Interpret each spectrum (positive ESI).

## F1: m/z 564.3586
strong (>30%): 547.333 [C24H51O13+] 564.358 [C24H54NO13+ precursor]
medium (5-30%): 89.060 [C4H9O2+ from *CCOCCO] 133.086 [C6H13O3+ from *CCOCCOCCO] 177.113 [C8H17O4+ from *CCOCCOCCOCCO] 466.217
weak (<5%): 221.137 265.163 309.189 327.202 353.217 397.241 415.255 459.285 466.715 466.785 503.309 [C22H47O12+ from *OCCOCCOCCOCCOCCOCCOCCOCCOCCOCCOCCO] 562.550
ID: Likely dodecaethylene glycol, OCCOCCOCCOCCOCCOCCOCCOCCOCCOCCOCCOCCO (C24H50O13, [M+NH4]+). Class: Organooxygen compounds. (p = 0.79). Elutes at 0.4 min.
Possible structures for C24H50O13 [M+NH4]+ (probability): dodecaethylene glycol, OCCOCCOCCOCCOCCOCCOCCOCCOCCOCCOCCOCCO 0.79 | not listed 0.21

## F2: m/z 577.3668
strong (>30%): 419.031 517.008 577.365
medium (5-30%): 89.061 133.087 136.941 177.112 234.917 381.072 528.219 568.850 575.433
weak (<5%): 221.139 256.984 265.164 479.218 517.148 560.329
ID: Fragments with one fitting formula: 133.087 C6H13O3+, 89.061 C4H9O2+. Often a marker: 133.087 (polyethylene glycol unit); isomers are possible. Formula: undetermined. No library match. Elutes at 0.4 min.

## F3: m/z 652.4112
strong (>30%): 635.384 [C28H59O15+] 652.409 [C28H62NO15+ precursor]
medium (5-30%): 133.086 [C6H13O3+] 554.270
weak (<5%): 89.061 [C4H9O2+] 175.098 177.113 [C8H17O4+] 221.139 [C10H21O5+] 265.164 309.196 353.214 529.319 547.338 554.771 591.364 591.960 603.325 643.916
ID: [M+NH4]+ of C28H58O15; best candidate, uncertain: HO-PEG14-OH, OCCOCCOCCOCCOCCOCCOCCOCCOCCOCCOCCOCCOCCOCCO. Class: Organooxygen compounds. (p = 0.62). Elutes at 0.4 min.
Possible structures for C28H58O15 [M+NH4]+ (probability): HO-PEG14-OH, OCCOCCOCCOCCOCCOCCOCCOCCOCCOCCOCCOCCOCCOCCO 0.62 | not listed 0.38

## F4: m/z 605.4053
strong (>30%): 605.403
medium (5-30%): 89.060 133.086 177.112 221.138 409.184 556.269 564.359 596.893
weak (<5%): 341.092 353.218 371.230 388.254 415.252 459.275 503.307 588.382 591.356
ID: Losses from the precursor: NH3 to 588.382. Fragments with one fitting formula: 89.060 C4H9O2+. Often a marker: 89.060 (polyethylene glycol unit); isomers are possible. Formula: undetermined. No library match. Elutes at 0.4 min.

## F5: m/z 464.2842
strong (>30%): 447.259 [C22H39O9+] 464.284 [C22H42NO9+ precursor]
medium (5-30%): 121.065 [C8H9O+ from *CCOc1ccccc1] 133.087 [C6H13O3+ from *CCOCCOCCO] 165.091 [C10H13O2+ from *CCOCCOc1ccccc1] 209.118 [C12H17O3+ from *CCOCCOCCOc1ccccc1]
weak (<5%): 77.042 89.060 [C4H9O2+ from *CCOCCO] 93.071 147.080 149.096 177.113 [C8H17O4+ from *CCOCCOCCOCCO] 221.136 253.141 341.198 359.209 403.234 429.244
ID: Likely OCCOCCOCCOCCOCCOCCOCCOCCOc1ccccc1 (C22H38O9, [M+NH4]+). (p = 0.73). Elutes at 0.4 min.
Possible structures for C22H38O9 [M+NH4]+ (probability): OCCOCCOCCOCCOCCOCCOCCOCCOc1ccccc1 0.73 | not listed 0.27

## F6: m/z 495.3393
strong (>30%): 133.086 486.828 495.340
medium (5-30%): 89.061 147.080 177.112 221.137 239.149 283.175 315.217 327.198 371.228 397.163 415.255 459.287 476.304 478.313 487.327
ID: Losses from the precursor: NH3 to 478.313. Fragments with one fitting formula: 89.061 C4H9O2+. Often a marker: 89.061 (polyethylene glycol unit); isomers are possible. Formula: undetermined. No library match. Elutes at 0.4 min.

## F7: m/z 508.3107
strong (>30%): 491.284 [C24H43O10+] 508.311 [C24H46NO10+ precursor]
medium (5-30%): 121.065 [C8H9O+] 133.086 [C6H13O3+] 165.091 [C10H13O2+] 209.116 [C12H17O3+]
weak (<5%): 89.060 [C4H9O2+] 93.071 147.079 177.112 [C8H17O4+] 221.138 253.144 265.161 341.190 385.220 403.238 410.183 447.271
ID: [M+NH4]+ of C24H42O10; best candidate, uncertain: OCCOCCOCCOCCOCCOCCOCCOCCOCCOc1ccccc1. Class: Phenol ethers. (p = 0.69). Elutes at 0.4 min.
Possible structures for C24H42O10 [M+NH4]+ (probability): OCCOCCOCCOCCOCCOCCOCCOCCOCCOc1ccccc1 0.69 | not listed 0.31

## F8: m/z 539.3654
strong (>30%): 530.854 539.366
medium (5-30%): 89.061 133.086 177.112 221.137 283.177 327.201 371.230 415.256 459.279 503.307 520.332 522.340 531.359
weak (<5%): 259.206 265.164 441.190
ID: Losses from the precursor: NH3 to 522.340. Fragments with one fitting formula: 89.061 C4H9O2+. Often a marker: 89.061 (polyethylene glycol unit); isomers are possible. Formula: undetermined. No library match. Elutes at 0.4 min.

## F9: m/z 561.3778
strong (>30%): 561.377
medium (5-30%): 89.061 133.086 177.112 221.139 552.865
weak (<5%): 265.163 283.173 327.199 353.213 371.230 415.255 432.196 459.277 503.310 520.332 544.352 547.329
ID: Losses from the precursor: NH3 to 544.352. Fragments with one fitting formula: 89.061 C4H9O2+. Often a marker: 89.061 (polyethylene glycol unit); isomers are possible. Formula: undetermined. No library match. Elutes at 0.4 min.

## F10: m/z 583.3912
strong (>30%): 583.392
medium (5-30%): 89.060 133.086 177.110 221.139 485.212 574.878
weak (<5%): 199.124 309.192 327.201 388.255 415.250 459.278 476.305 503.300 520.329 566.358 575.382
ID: Fragments with one fitting formula: 89.060 C4H9O2+. Often a marker: 89.060 (polyethylene glycol unit); isomers are possible. Formula: undetermined. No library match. Elutes at 0.5 min.

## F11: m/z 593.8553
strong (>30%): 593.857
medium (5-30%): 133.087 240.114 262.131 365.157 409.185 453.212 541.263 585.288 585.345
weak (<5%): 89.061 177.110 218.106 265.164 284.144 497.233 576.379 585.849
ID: Fragments with one fitting formula: 133.087 C6H13O3+, 89.061 C4H9O2+. Often a marker: 133.087 (polyethylene glycol unit), 89.061 (polyethylene glycol unit); isomers are possible. Formula: undetermined. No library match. Elutes at 0.5 min.

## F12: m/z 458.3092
strong (>30%): 329.160 [C16H25O7+] 458.311 [C24H44NO7+ precursor]
medium (5-30%): 121.065 [C8H9O+] 135.080 [C9H11O+] 197.118 [C11H17O3+] 265.144 283.155 [C15H23O5+] 441.284 [C24H41O7+]
weak (<5%): 87.045 [C4H7O2+] 103.041 149.096 [C10H13O+] 165.092 [C10H13O2+] 177.092 [C11H13O2+] 179.108 [C11H15O2+] 209.118 [C12H17O3+] 233.192 235.118 [C10H19O6+] 277.218 [C18H29O2+]
ID: Likely formula C24H40O7 ([M+NH4]+, ion C24H44NO7+). (p = 0.80). Elutes at 0.5 min.
Possible structures for C24H40O7 [M+NH4]+ (probability): CC(C)(C)CC(C)(C)c1ccc(OCCOCCOCCOCCOCC(=O)O)cc1 (in silico) 0.12 | CCCCCC(C)(C)c1ccc(OCCOCCOCCOCCOCC(=O)O)cc1 0.10 | not listed 0.78

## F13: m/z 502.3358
strong (>30%): 502.336 [C26H48NO8+ precursor]
medium (5-30%): 241.145 [C13H21O4+] 277.216 [C18H29O2+] 373.186 [C18H29O8+] 485.310 [C26H45O8+]
weak (<5%): 103.040 [C4H7O3+] 121.066 [C8H9O+] 131.071 [C6H11O3+] 133.086 [C6H13O3+] 135.080 [C9H11O+] 165.091 [C10H13O2+] 179.107 [C11H15O2+] 209.118 [C12H17O3+] 221.117 [C13H17O3+] 233.191 [C16H25O+] 235.118 [C10H19O6+] 309.170 327.179 [C17H27O6+]
ID: [M+NH4]+ of C26H44O8; best candidate, uncertain: CC(C)(C)CC(C)(C)c1ccc(OCCOCCOCCOCCOCCOCC(=O)O)cc1. Class: Benzene and substituted derivatives. (p = 0.56). Elutes at 0.5 min.
Possible structures for C26H44O8 [M+NH4]+ (probability): CC(C)(C)CC(C)(C)c1ccc(OCCOCCOCCOCCOCCOCC(=O)O)cc1 0.56 | CCCCCCCCc1ccc(OCCOCCOCCOCCOCCOCC(=O)O)cc1 0.09 | CCCCCC(C)(C)c1ccc(OCCOCCOCCOCCOCCOCC(=O)O)cc1 0.08 | not listed 0.27

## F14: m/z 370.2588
strong (>30%): 149.096 [C10H13O+] 177.091 [C11H13O2+] 241.107 [C12H17O5+] 370.260 [C20H36NO5+ precursor]
medium (5-30%): 57.073 103.040 [C4H7O3+] 105.072 121.066 [C8H9O+] 133.065 [C9H9O+] 135.082 [C9H11O+] 195.102 [C11H15O3+] 223.095
weak (<5%): 87.045 121.102 139.075 149.059 [C9H9O2+] 159.081 353.231 [C20H33O5+]
ID: Likely formula C20H32O5 ([M+NH4]+, ion C20H36NO5+). (p = 0.85). Elutes at 0.5 min.
Possible structures for C20H32O5 [M+NH4]+ (probability): CC(C)(C)CC(C)(C)c1ccc(OCCOCCOCC(=O)O)cc1 (in silico) 0.13 | CCCCCC(C)(C)c1ccc(OCCOCCOCC(=O)O)cc1 0.10 | 2-[2-[2-(4-octylphenoxy)ethoxy]ethoxy]acetic acid, CCCCCCCCc1ccc(OCCOCCOCC(=O)O)cc1 0.03 | not listed 0.74

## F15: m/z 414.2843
strong (>30%): 285.133 [C14H21O6+] 414.285 [C22H40NO6+ precursor]
medium (5-30%): 87.045 121.065 [C8H9O+] 135.081 [C9H11O+] 153.091 [C9H13O2+] 165.091 [C10H13O2+] 221.117 [C13H17O3+] 239.128 [C13H19O4+] 397.256
weak (<5%): 57.072 103.040 [C4H7O3+] 133.065 [C9H9O+] 149.096 159.081 [C11H11O+] 161.096 [C11H13O+] 177.090 179.106 [C11H15O2+]
ID: Likely formula C22H36O6 ([M+NH4]+, ion C22H40NO6+). (p = 0.85). Elutes at 0.5 min.
Possible structures for C22H36O6 [M+NH4]+ (probability): CC(C)(C)CC(C)(C)c1ccc(OCCOCCOCCOCC(=O)O)cc1 (in silico) 0.11 | 2-[2-[2-[2-(4-octylphenoxy)ethoxy]ethoxy]ethoxy]acetic acid, CCCCCCCCc1ccc(OCCOCCOCCOCC(=O)O)cc1 0.08 | CCCCCC(C)(C)c1ccc(OCCOCCOCCOCC(=O)O)cc1 0.05 | not listed 0.76

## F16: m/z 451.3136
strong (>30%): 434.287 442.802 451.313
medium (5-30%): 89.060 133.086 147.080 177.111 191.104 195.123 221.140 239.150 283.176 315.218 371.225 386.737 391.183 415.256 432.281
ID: Losses from the precursor: NH3 to 434.287. Fragments with one fitting formula: 89.060 C4H9O2+. Often a marker: 89.060 (polyethylene glycol unit); isomers are possible. Formula: undetermined. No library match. Elutes at 0.5 min.

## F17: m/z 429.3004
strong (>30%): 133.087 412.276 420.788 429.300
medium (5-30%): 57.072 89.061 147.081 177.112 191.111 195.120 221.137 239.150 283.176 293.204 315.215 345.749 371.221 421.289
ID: Losses from the precursor: NH3 to 412.276. Fragments with one fitting formula: 133.087 C6H13O3+, 89.061 C4H9O2+. Often a marker: 133.087 (polyethylene glycol unit), 89.061 (polyethylene glycol unit); isomers are possible. Formula: undetermined. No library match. Elutes at 0.5 min.

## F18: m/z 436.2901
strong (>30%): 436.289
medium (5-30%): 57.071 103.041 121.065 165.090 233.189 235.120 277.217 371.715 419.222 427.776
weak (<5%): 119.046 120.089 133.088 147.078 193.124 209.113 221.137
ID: Formula: undetermined. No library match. Elutes at 0.6 min.

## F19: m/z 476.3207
strong (>30%): 459.294 [C24H43O8+] 476.322 [C24H46NO8+ precursor]
medium (5-30%): 133.087 [C6H13O3+] 177.122 221.153 [C14H21O2+] 265.182
weak (<5%): 89.062 121.065 [C8H9O+] 131.071 147.080 165.092 [C10H13O2+] 203.145 209.119 219.177 309.204 371.238 403.230 415.277
ID: Tentative composition C24H46NO8+. This ion alone may not settle the call. (p = 0.76). Elutes at 0.6 min.

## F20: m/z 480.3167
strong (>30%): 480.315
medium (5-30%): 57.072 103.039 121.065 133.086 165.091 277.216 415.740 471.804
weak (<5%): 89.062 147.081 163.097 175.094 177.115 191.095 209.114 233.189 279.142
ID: Fragments with one fitting formula: 103.039 C4H7O3+. Formula: undetermined. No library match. Elutes at 0.6 min.

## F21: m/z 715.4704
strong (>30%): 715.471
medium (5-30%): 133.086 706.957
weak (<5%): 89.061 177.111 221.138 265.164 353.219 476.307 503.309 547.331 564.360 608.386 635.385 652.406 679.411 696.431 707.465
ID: Fragments with one fitting formula: 133.086 C6H13O3+, 89.061 C4H9O2+. Often a marker: 133.086 (polyethylene glycol unit), 89.061 (polyethylene glycol unit); isomers are possible. Formula: undetermined. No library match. Elutes at 0.6 min.

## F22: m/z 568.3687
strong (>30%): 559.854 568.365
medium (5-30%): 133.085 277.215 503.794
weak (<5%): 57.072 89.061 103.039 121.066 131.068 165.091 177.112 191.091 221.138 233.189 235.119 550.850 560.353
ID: Fragments with one fitting formula: 121.066 C8H9O+, 103.039 C4H7O3+. Formula: undetermined. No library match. Elutes at 0.6 min.

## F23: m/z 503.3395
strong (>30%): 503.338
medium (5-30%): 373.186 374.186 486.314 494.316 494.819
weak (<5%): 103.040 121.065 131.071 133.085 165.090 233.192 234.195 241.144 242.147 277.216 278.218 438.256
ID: Losses from the precursor: NH3 to 486.314. Fragments with one fitting formula: 121.065 C8H9O+, 103.040 C4H7O3+. Formula: undetermined. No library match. Elutes at 0.7 min.

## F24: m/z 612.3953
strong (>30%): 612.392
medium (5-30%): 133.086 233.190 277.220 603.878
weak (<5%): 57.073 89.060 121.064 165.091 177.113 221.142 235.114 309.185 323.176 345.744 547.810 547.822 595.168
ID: Fragments with one fitting formula: 89.060 C4H9O2+. Often a marker: 89.060 (polyethylene glycol unit); isomers are possible. Formula: undetermined. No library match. Elutes at 0.7 min.

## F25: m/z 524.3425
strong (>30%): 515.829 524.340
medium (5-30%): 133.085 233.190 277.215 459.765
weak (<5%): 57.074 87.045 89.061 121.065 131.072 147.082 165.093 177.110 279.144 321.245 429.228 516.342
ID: Fragments with one fitting formula: 89.061 C4H9O2+, 87.045 C4H7O2+. Formula: undetermined. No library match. Elutes at 0.8 min.

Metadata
Organism or sample type: Rattus norvegicus
Run details: treatment: 10 minutes exercise; material: isolated skeletal muscle mitochondria (gastrocnemius); strain: high capacity runner (HCR); method: positive mode
Project: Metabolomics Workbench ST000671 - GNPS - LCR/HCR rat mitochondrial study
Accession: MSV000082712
